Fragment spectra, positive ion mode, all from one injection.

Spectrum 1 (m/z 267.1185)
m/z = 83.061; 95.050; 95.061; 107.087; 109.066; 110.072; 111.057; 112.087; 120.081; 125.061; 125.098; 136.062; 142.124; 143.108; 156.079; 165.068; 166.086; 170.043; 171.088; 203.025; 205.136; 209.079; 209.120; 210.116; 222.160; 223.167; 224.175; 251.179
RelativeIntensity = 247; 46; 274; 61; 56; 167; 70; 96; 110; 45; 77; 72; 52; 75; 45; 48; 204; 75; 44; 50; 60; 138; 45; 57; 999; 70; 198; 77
Fragments with one fitting formula: 95.061 C5H7N2+, 83.061 C4H7N2+. No formula scored well. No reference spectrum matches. RT = 54 s

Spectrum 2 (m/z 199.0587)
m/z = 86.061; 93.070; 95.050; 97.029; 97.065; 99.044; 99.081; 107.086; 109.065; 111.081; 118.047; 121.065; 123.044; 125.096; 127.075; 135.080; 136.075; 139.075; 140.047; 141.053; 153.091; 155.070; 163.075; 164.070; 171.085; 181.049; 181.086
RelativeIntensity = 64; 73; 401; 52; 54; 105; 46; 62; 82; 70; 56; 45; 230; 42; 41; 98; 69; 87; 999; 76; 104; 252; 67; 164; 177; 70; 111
Tentatively Syringic acid, COc1cc(C(=O)O)cc(OC)c1O or a related isomer (C9H10O5, [M+H]+). Class: Benzene and substituted derivatives. Estimated probability 0.54. RT = 58 s.
Candidates for C9H10O5 [M+H]+, with the chance of each: Syringic acid, COc1cc(C(=O)O)cc(OC)c1O 34%; 3-Hydroxy-4,5-dimethoxybenzoic acid, COc1cc(C(=O)O)cc(O)c1OC 16%; none of these 50%
Fragment ions: 181.049 C9H9O4+ loss of H2O; 155.070 C8H11O3+ loss of CO2; 140.047 C7H8O3+•; 127.075 C7H11O2+ loss of C2O3; 123.044 C7H7O2+ loss of C2H4O3; 121.065 C8H9O+ loss of CH2O4; 111.081 C7H11O+ loss of C2O4; 109.065 C7H9O+ loss of C2H2O4; 99.081 C6H11O+ loss of C3O4; 99.044 C5H7O2+; 97.065 C6H9O+; 97.029 C5H5O2+; 95.050 C6H7O+; 93.070 C7H9+

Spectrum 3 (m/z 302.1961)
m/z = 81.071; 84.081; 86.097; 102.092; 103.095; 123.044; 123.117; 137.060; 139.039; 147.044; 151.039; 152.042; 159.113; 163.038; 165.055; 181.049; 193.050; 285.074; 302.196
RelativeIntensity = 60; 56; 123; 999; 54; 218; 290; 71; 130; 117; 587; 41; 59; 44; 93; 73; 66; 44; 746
Tentatively CC1(C)CC(OC(=O)CCC(=O)O)CC(C)(C)N1CCO (C15H27NO5, [M+H]+). Estimated probability 0.70. RT = 54 s.
Candidates for C15H27NO5 [M+H]+, with the chance of each: CC1(C)CC(OC(=O)CCC(=O)O)CC(C)(C)N1CCO 70%; none of these 30%
Fragment ions: 302.196 C15H28NO5+ (precursor); 165.055 C9H9O3+; 163.038 C9H7O3+; 151.039 C8H7O3+; 147.044 C9H7O2+; 139.039 C7H7O3+; 137.060 C8H9O2+; 123.117 C9H15+; 123.044 C7H7O2+; 102.092 C5H12NO+; 86.097 C5H12N+; 84.081 C5H10N+; 81.071 C6H9+

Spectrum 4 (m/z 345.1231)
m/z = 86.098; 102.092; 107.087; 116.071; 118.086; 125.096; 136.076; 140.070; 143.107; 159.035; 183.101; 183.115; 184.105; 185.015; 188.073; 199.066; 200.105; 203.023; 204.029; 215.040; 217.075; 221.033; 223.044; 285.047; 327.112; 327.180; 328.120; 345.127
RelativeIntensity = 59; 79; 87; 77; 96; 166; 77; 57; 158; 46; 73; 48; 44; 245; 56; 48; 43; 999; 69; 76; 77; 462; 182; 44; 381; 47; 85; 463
Precursor loses H2O to 327.112. Fragments with one fitting formula: 143.107 C8H15O2+, 136.076 C8H10NO+, 118.086 C5H12NO2+, 116.071 C5H10NO2+, 102.092 C5H12NO+. No formula scored well. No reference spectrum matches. RT = 58 s

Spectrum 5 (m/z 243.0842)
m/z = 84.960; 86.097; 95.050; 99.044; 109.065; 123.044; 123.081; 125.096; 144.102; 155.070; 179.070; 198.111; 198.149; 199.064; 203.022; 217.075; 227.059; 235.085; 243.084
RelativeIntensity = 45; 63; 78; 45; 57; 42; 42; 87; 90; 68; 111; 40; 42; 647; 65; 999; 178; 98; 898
Ion formula probably C9H16NaO6+. This ion alone may not settle the call. Some main peaks are unassigned, so the spectrum may be mixed. RT = 57 s

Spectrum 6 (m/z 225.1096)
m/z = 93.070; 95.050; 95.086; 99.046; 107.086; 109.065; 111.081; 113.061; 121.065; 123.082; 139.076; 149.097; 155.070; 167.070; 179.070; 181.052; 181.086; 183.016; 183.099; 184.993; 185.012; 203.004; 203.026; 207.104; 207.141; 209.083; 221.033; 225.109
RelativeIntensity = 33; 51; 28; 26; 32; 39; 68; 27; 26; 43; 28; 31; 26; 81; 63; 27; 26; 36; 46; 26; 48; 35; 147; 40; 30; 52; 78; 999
Precursor loses C2H2O to 183.099. Fragments with one fitting formula: 155.070 C8H11O3+, 111.081 C7H11O+, 95.086 C7H11+. No formula scored well. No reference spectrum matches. RT = 55 s

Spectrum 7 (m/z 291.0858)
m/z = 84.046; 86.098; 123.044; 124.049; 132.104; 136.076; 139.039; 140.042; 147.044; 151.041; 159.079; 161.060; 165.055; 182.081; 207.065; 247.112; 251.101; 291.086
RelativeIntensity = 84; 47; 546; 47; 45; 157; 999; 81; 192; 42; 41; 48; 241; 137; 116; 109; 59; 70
Tentatively epicatechin, Oc1cc(O)c2c(c1)OC(c1ccc(O)c(O)c1)C(O)C2 (C15H14O6, [M+H]+). This scan alone may not settle the call. Estimated probability 0.57. RT = 59 s.
Candidates for C15H14O6 [M+H]+, with the chance of each: epicatechin, Oc1cc(O)c2c(c1)OC(c1ccc(O)c(O)c1)C(O)C2 57%; Oc1cc(O)c(CC2OC2c2ccc(O)c(O)c2)c(O)c1 3%; 2-(2,3-dihydroxyphenyl)-3,4-dihydro-2H-chromene-3,5,7-triol, Oc1cc(O)c2c(c1)OC(c1cccc(O)c1O)C(O)C2 3%; none of these 37%
Fragment ions: 291.086 C15H15O6+ (precursor); 207.065 C11H11O4+ loss of C4H4O2; 165.055 C9H9O3+; 161.060 C10H9O2+; 147.044 C9H7O2+; 139.039 C7H7O3+; 123.044 C7H7O2+

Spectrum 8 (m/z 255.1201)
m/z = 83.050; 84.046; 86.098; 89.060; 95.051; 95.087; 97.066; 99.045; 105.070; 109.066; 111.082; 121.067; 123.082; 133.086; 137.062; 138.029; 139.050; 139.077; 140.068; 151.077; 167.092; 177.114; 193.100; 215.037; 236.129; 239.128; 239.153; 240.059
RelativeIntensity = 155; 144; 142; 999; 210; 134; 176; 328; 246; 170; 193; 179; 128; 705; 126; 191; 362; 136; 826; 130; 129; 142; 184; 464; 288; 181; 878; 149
Fragments with one fitting formula: 105.070 C8H9+, 89.060 C4H9O2+. Possible markers: 89.060 (polyethylene glycol unit). No formula scored well. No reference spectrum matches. RT = 54 s

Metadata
Listed for the study as a whole: Homo sapiens, environmental samples
Acquired on: Orbitrap (Q-Exactive)
Study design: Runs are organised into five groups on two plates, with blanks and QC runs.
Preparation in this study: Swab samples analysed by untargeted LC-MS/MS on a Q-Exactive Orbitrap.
Run details: material: swab
